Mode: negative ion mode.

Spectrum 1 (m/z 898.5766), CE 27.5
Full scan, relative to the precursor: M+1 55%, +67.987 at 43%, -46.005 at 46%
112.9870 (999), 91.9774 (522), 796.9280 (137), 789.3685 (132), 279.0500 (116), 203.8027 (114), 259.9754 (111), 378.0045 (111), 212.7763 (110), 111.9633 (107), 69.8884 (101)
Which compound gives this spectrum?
Ion formula probably C46H86NNaO12P-. Another ion of the same compound would help confirm this. It comes off at 11.9 min.

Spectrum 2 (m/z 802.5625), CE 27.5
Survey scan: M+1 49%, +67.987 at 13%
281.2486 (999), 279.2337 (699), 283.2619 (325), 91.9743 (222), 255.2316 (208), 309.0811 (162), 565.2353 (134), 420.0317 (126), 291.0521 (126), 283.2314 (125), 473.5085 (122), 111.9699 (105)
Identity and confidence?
C43H81NO10P-; most likely C42H80NO8P as [M+HCOO]-. No structure assigned. Likely class: Glycerophospholipids. Estimated probability 0.77. It comes off at 12.4 min.
Annotated peaks: 255.2316 C16H31O2-; 279.2337 C18H31O2-; 281.2486 C18H33O2-; 473.5085 C34H65-

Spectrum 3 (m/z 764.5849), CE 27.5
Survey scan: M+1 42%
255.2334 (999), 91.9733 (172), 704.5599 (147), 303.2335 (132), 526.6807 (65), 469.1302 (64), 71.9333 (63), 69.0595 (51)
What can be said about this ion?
Ion formula C41H83NO9P-; adduct and structure open. Likely class: Glycerophospholipids. Estimated probability 0.99. It comes off at 12.4 min.
Annotated peaks: 255.2334 C16H31O2-; 303.2335 C20H31O2-; 704.5599 C39H79NO7P- loss of C2H4O2

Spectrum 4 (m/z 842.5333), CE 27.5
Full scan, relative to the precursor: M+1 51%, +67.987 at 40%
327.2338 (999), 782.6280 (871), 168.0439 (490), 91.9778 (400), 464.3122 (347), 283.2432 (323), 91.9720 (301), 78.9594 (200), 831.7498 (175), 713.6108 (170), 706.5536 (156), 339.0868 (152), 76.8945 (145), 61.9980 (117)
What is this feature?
Likely the lipid PE O-40:7 (C45H78NO7P, [M-H+HCOONa]-). Another ion of the same compound would help confirm this. Estimated probability 0.77. It comes off at 11.9 min.
Annotated peaks: 78.9594 O3P-

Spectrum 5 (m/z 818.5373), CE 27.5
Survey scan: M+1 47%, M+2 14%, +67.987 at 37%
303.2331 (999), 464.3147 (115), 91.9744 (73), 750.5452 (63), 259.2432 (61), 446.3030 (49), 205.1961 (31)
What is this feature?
A weak lead: PE O-38:5, C43H78NO7P, [M-H+HCOONa]-. Another ion of the same compound would help confirm this. Estimated probability 0.62. It comes off at 12.4 min.

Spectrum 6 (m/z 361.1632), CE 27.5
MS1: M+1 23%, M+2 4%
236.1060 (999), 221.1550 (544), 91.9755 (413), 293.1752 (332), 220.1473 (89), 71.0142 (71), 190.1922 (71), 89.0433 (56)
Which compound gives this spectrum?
Fragments with one fitting formula: 71.0142 C3H3O2-. Ranked ion formulas (unconfirmed): C20H25O6- (88% of fragment height); C15H25N2O8- (88% of fragment height). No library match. It comes off at 11.9 min.

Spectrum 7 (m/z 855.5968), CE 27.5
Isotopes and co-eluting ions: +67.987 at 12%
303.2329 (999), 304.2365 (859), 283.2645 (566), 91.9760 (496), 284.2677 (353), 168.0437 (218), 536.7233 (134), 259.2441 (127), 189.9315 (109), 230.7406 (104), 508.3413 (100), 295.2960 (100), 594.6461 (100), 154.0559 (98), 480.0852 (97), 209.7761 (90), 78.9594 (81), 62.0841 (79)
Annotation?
Likely the lipid PC 38:4 (C46H84NO8P, [M+HCOO]-). The selected precursor is its M+1 isotope peak. Estimated probability 0.75. It comes off at 11.9 min.

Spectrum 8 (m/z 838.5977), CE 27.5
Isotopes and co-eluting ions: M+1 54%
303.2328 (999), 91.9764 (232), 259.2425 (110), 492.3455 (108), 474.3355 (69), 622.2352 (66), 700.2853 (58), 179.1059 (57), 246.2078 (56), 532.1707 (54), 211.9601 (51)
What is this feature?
C47H85NO9P-; most likely C46H84NO7P as [M+HCOO]-. No structure assigned. Likely class: Glycerophospholipids. Estimated probability 0.71. It comes off at 11.8 min.
Annotated peaks: 211.9601 C3H3NO8P-; 246.2078 C13H28NO3-; 259.2425 C19H31-; 303.2328 C20H31O2-; 474.3355 C25H49NO5P-; 492.3455 C25H51NO6P-

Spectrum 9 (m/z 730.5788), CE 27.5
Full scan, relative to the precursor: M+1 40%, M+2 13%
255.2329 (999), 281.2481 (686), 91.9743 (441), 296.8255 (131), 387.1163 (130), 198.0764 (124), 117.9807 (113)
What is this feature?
Ranked ion formulas (unconfirmed): C41H80NO9- (82% of fragment height). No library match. It comes off at 12.4 min.

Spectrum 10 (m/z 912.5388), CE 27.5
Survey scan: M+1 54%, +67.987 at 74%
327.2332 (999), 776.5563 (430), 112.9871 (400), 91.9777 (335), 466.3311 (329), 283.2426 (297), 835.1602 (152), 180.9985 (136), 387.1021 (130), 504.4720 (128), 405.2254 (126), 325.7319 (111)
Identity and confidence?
Likely the lipid PC 42:11;O (C50H78NO9P, [M+HCOO]-). Estimated probability 0.86. It comes off at 12.3 min.
Annotated peaks: 112.9871 C4HO4-; 180.9985 C4H5O8-; 283.2426 C21H31-

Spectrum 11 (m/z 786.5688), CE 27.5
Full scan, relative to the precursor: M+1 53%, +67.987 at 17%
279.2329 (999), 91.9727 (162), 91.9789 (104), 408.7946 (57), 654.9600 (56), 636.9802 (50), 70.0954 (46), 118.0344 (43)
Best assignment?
A weak lead: PC O-34:3, C42H80NO7P, [M+HCOO]-. A better scan would help confirm this. Estimated probability 0.53. It comes off at 12.3 min.
Annotated peaks: 279.2329 C18H31O2-

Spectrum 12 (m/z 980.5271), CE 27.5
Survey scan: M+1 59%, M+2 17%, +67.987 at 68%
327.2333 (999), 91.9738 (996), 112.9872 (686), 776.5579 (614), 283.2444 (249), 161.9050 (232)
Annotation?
Ion formula probably C52H80NNaO13P-. Another ion of the same compound would help confirm this. Estimated probability 0.79. It comes off at 12.3 min.
Annotated peaks: 283.2444 C21H31-

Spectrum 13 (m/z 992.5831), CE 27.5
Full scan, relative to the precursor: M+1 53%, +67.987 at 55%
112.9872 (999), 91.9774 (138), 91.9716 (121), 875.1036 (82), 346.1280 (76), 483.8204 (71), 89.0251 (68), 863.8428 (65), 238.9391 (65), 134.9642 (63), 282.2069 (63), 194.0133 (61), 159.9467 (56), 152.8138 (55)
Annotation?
Ion formula probably C51H88NNaO14P-. Another ion of the same compound would help confirm this. Estimated probability 0.70. It comes off at 11.9 min.
Annotated peaks: 89.0251 C3H5O3-

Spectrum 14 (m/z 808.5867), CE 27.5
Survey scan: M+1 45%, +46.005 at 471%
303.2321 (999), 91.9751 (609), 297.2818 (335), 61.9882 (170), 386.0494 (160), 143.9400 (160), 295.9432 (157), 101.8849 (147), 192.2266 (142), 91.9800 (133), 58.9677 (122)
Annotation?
Ion formula probably C46H83NO8P-. Likely class: Glycerophospholipids. Estimated probability 0.83. It comes off at 12.1 min.
Annotated peaks: 297.2818 C19H37O2-; 303.2321 C20H31O2-

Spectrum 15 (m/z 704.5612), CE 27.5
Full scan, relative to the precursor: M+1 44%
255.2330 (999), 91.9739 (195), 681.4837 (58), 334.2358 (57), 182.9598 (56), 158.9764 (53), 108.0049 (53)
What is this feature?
A weak lead: PE O-34:0, C39H80NO7P, [M-H]-. Estimated probability 0.60. It comes off at 12.1 min.
Annotated peaks: 255.2330 C16H31O2-

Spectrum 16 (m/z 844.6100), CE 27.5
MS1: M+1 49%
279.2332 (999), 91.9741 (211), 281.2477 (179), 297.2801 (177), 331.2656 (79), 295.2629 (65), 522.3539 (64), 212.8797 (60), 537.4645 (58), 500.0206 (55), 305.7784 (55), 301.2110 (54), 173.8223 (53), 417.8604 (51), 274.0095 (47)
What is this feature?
Ion formula probably C46H87NO10P-. Estimated probability 0.66. It comes off at 11.9 min.
Annotated peaks: 279.2332 C18H31O2-; 281.2477 C18H33O2-; 295.2629 C19H35O2-; 297.2801 C19H37O2-; 331.2656 C22H35O2-; 522.3539 C26H53NO7P-; 537.4645 C30H66O5P-

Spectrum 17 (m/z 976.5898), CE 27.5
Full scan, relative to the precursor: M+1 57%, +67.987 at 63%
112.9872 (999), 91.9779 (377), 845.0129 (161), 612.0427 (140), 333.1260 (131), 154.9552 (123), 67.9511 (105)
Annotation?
Ion formula probably C51H88NNaO13P-. Another ion of the same compound would help confirm this. Estimated probability 0.61. It comes off at 12.4 min.

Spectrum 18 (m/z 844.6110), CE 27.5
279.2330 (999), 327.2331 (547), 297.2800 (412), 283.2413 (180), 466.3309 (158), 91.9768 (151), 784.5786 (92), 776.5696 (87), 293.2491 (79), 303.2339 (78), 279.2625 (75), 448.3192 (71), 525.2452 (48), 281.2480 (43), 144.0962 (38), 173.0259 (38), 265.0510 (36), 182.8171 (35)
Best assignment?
Ion formula probably C46H87NO10P-. The spectrum may be mixed. It comes off at 12.3 min.
Annotated peaks: 279.2330 C18H31O2-; 281.2480 C18H33O2-; 293.2491 C19H33O2-; 297.2800 C19H37O2-; 303.2339 C20H31O2-; 466.3309 C23H49NO6P-

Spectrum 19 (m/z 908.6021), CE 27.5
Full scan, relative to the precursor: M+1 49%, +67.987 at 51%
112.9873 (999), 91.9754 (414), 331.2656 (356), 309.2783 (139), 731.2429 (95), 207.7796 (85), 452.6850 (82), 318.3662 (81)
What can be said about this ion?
Ion formula probably C50H87NO11P-. A better scan would help confirm this. Estimated probability 0.69. It comes off at 12.4 min.
Annotated peaks: 112.9873 C4HO4-; 309.2783 C20H37O2-; 331.2656 C22H35O2-

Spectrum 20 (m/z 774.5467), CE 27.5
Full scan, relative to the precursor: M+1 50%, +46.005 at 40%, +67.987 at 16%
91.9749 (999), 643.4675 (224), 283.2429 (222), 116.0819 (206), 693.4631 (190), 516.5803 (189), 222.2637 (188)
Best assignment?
Ion formula probably C45H77NO7P-. A better scan would help confirm this. It comes off at 12.2 min.

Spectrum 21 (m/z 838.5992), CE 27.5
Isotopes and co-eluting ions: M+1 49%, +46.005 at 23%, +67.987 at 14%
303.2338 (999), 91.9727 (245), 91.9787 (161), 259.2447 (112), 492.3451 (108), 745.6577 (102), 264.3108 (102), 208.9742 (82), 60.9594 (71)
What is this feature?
C47H85NO9P-; most likely C46H84NO7P as [M+HCOO]-. No structure assigned. Likely class: Glycerophospholipids. Estimated probability 0.71. It comes off at 12.2 min.
Annotated peaks: 259.2447 C19H31-; 303.2338 C20H31O2-; 492.3451 C25H51NO6P-

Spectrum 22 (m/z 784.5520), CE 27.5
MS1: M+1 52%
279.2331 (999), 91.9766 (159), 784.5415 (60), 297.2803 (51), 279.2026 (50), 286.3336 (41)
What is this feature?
[M-H]- of C43H80NO9P; a weak lead is CCCCCC=CCC=CCCCCCCCC(=O)OC(COC(=O)CCCCCCCCCCCCCCC)COP(=O)(O)OCCNC(=O)CCC or something close to it. Likely class: Glycerophospholipids. Estimated probability 0.51. It comes off at 11.9 min.
Candidates for C43H80NO9P [M-H]-, with the chance of each: CCCCCC=CCC=CCCCCCCCC(=O)OC(COC(=O)CCCCCCCCCCCCCCC)COP(=O)(O)OCCNC(=O)CCC (6%); CCCCCC=CCC=CCCCCCCCC(=O)OC(COC(C)=O)COP(=O)(O)OCCNC(=O)CCCCCCCCCCCCCCCCC (6%); CCCCCC=CCC=CCCCCCCCC(=O)OCC(COP(=O)(O)OCCNC(=O)CCCCCCCCCCCCCCCCC)OC(C)=O (4%); none of these (84%)
Annotated peaks: 279.2331 C18H31O2-; 297.2803 C19H37O2-

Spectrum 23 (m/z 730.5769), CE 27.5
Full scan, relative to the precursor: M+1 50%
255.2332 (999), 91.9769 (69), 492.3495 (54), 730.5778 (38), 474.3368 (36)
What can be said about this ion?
C41H81NO7P-; most likely C41H82NO7P as [M-H]-. No structure assigned. Likely class: Glycerophospholipids. Estimated probability 0.91. It comes off at 12.0 min.
Annotated peaks: 255.2332 C16H31O2-; 492.3495 C25H51NO6P-; 730.5778 precursor

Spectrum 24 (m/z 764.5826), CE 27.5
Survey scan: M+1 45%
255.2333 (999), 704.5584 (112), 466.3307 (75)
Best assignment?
C41H83NO9P-; most likely C40H82NO7P as [M+HCOO]-. No structure assigned. Likely class: Glycerophospholipids. Estimated probability 0.98. It comes off at 12.0 min.
Annotated peaks: 255.2333 C16H31O2-; 466.3307 C23H49NO6P-; 704.5584 C39H79NO7P- loss of C2H4O2

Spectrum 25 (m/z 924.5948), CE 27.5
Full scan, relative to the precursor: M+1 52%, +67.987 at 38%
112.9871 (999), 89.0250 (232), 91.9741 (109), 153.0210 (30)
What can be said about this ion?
Ion formula probably C50H87NO12P-. A better scan would help confirm this. Estimated probability 0.70. It comes off at 11.9 min.
Annotated peaks: 89.0250 C3H5O3-; 112.9871 C4HO4-

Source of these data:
Organism or sample type: Mus musculus
Instrument: Thermo Q Exactive Orbitrap
Sample: medium: high-fat diet; treatment: vehicle; material: blood plasma; chromatography: Reversed phase; Thermo Acclaim C30 (150 x 2.1mm,3um); sample source: Plasma; diet: HFD
Data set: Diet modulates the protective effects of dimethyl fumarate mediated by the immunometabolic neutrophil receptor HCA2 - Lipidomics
